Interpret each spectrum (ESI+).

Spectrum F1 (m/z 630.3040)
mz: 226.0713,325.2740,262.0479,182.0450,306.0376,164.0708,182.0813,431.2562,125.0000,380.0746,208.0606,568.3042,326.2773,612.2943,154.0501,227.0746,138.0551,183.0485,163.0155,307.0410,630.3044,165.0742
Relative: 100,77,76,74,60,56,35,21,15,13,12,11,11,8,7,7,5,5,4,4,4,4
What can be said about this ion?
Candidate ion formulas, none certain: C30H49NO11P+ (score 0.84, explains 92%); C35H45NNaO8+ (score 0.13, explains 92%). If C30H49NO11P+: fragment formulas: 612.2943 C30H47NO10P+, 568.3042 C29H47NO8P+, 431.2562 C22H40O6P+, 380.0746 C13H19NO10P+, 325.2740 C20H37O3+, 306.0376 C10H13NO8P+, 262.0479 C9H13NO6P+, 226.0713 C10H12NO5+, 208.0606 C10H10NO4+, 182.0813 C9H12NO3+, 182.0450 C8H8NO4+, 164.0708 C9H10NO2+, 163.0155 C5H8O4P+, 154.0501 C7H8NO3+, 138.0551 C7H8NO2+, 125.0000 C2H6O4P+. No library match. Retention 444 s.

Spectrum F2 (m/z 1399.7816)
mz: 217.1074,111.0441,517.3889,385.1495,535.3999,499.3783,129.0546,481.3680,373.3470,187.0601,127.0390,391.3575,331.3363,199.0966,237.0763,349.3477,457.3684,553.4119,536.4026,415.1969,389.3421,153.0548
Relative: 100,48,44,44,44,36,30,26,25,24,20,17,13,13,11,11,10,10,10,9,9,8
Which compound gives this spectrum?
Small ions: 153.0548 C8H9O3+, 129.0546 C6H9O3+, 127.0390 C6H7O3+, 111.0441 C6H7O2+. No confident formula. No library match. Retention 456 s.

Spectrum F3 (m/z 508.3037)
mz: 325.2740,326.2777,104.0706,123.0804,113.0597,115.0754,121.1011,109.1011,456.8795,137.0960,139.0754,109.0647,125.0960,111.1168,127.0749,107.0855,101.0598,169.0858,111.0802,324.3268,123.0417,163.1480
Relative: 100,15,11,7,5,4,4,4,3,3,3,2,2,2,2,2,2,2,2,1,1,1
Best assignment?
Ion formula probably C24H47NO8P+. Confidence 0.51. Retention 457 s.
Fragment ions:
  104.0706 C4H10NO2+
  113.0597 C6H9O2+
  123.0804 C8H11O+
  325.2740 C20H37O3+

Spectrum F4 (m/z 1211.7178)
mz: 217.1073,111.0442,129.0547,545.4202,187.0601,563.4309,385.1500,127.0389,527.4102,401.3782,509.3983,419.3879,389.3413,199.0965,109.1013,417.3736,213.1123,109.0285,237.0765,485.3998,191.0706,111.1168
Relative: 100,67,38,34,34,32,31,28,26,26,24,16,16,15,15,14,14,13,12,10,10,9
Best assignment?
Small ions: 129.0547 C6H9O3+, 127.0389 C6H7O3+, 111.1168 C8H15+, 111.0442 C6H7O2+, 109.1013 C8H13+, 109.0285 C6H5O2+. No confident formula. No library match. Retention 477 s.

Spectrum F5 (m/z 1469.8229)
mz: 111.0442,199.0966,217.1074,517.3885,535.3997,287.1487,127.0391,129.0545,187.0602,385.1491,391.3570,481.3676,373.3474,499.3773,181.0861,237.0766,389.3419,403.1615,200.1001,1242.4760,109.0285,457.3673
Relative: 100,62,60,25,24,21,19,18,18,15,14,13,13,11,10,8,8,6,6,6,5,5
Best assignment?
Small ions: 129.0545 C6H9O3+, 127.0391 C6H7O3+, 111.0442 C6H7O2+, 109.0285 C6H5O2+. No confident formula. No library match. Retention 488 s.

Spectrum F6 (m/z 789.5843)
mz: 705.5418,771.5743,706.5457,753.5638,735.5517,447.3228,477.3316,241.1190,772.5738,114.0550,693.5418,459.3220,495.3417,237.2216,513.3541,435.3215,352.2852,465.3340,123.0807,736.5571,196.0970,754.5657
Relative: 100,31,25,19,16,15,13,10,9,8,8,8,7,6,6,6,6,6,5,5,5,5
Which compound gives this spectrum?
Mass differences fit H2O to 771.5743, 2 H2O to 753.5638, 3 H2O to 735.5517. Small ions: 123.0807 C8H11O+, 114.0550 C5H8NO2+. No confident formula. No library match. Retention 491 s.

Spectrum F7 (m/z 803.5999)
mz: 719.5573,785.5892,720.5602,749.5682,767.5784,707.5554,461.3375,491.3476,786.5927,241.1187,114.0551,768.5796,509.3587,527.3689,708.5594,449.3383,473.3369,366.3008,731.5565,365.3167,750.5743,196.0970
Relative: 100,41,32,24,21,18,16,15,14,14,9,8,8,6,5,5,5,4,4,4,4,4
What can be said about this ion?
Mass differences fit H2O to 785.5892, 2 H2O to 767.5784, 3 H2O to 749.5682. Small ions: 114.0551 C5H8NO2+. No confident formula. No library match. Retention 498 s.

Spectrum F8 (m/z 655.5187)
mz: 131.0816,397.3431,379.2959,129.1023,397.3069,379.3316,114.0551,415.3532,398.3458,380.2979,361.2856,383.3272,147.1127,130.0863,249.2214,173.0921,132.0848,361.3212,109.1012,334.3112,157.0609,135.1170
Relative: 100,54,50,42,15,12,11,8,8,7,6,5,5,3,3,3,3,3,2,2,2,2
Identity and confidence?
Small ions: 147.1127 C6H15N2O2+, 131.0816 C5H11N2O2+, 129.1023 C6H13N2O+, 114.0551 C5H8NO2+. No confident formula. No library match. Retention 500 s.

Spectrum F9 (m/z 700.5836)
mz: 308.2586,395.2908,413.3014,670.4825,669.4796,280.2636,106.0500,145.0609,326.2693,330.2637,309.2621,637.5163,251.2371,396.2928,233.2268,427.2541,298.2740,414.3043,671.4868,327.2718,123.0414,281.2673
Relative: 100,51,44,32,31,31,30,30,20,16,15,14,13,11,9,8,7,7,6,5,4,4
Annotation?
Ion C39H78N3O7+, likely [M+NH4]+ of C39H74N2O7; structure open. Likely class: Carboxylic acids and derivatives. Confidence 0.98. Retention 586 s.
Chance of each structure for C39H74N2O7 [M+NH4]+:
  CC(C)CCCCCCCCCCCCCC(=O)OC(CCCCCCCCCCCC(C)C)CC(=O)NCC(=O)NC(CO)C(=O)O: 0.28
  CCCCCCCCCCCCCCCCC(=O)OC(CCCCCCCC)CCCCCCCC(=O)NCC(=O)NC(CO)C(=O)O: 0.11
  not listed: 0.61
Fragment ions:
  106.0500 C3H8NO3+
  145.0609 C5H9N2O3+
  233.2268 C17H29+
  251.2371 C17H31O+
  280.2636 C18H34NO+
  298.2740 C18H36NO2+
  308.2586 C19H34NO2+
  326.2693 C19H36NO3+
  330.2637 C18H36NO4+
  413.3014 C22H41N2O5+
  637.5163 C37H69N2O6+ loss of C2H9NO

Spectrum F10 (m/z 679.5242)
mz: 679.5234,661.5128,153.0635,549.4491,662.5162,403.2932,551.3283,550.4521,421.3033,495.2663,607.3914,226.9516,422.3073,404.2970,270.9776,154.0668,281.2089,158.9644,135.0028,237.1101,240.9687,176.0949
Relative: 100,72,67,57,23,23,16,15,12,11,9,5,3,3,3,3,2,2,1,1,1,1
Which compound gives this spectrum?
Ion formula probably C37H72N2NaO7+. This ion alone may not settle the call. Confidence 0.79. Retention 646 s.
Fragment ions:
  153.0635 C5H10N2NaO2+
  403.2932 C22H40N2NaO3+
  421.3033 C22H42N2NaO4+
  661.5128 C37H70N2NaO6+ loss of H2O
  679.5234 precursor

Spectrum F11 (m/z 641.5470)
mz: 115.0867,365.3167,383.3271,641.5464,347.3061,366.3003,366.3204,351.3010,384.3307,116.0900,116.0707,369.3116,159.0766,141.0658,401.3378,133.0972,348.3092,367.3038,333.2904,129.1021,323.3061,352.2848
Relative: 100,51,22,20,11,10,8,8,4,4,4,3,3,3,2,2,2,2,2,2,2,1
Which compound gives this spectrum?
Ion C37H73N2O6+, likely [M+H]+ of C37H72N2O6; structure open. Likely class: Carboxylic acids and derivatives. Confidence 0.90. Retention 648 s.
Chance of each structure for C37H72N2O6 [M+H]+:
  CC(C)CCCCCCCCCCCC(CC(=O)NC(CCCN)C(=O)O)OC(=O)CC(O)CCCCCCCCCC(C)C (in silico): 0.12
  CC(C)CCCCCCCCCCCC(O)CC(=O)NC(CCCN)C(=O)OC(CCCCCCCCCC(C)C)CC(=O)O (in silico): 0.04
  not listed: 0.84
Fragment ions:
  115.0867 C5H11N2O+
  347.3061 C22H39N2O+
  351.3010 C21H39N2O2+
  365.3167 C22H41N2O2+
  366.3003 C22H40NO3+
  383.3271 C22H43N2O3+
  641.5464 precursor

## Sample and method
Sample origin: Chryseobacterium sp. YR485
Acquired on: Q Exactive
Preparation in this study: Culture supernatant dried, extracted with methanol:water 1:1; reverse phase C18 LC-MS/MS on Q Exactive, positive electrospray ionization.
Material: culture supernatant
Strain: Chryseobacterium sp. YR485
Medium: R2A
Method: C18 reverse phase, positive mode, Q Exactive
Extract: methanol-water (1:1)
Title: Populus trees 153 microbial isolates
Keywords: Populus tree, Plant-microbiome
